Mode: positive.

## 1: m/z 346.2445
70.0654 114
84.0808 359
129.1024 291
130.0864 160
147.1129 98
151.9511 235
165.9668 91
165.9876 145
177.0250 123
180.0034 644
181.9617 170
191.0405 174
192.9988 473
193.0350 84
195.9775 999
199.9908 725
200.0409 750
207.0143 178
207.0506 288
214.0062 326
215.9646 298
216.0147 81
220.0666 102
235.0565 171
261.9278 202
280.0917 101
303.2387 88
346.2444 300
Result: Fragments with one fitting formula: 147.1129 C6H15N2O2+, 130.0864 C6H12NO2+, 129.1024 C6H13N2O+, 84.0808 C5H10N+, 70.0654 C4H8N+. Elutes at 14 s.

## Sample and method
Organism: Homo sapiens
Acquired on: Q Exactive
Preparation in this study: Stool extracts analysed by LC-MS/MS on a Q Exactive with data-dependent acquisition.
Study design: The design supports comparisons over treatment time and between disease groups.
Material: feces
Time: week 3
Clinical group: ulcerative colitis
Project: Untargeted Metabolomics Samples UCSD
Keywords: untargeted metabolomics, LCMS
Accession: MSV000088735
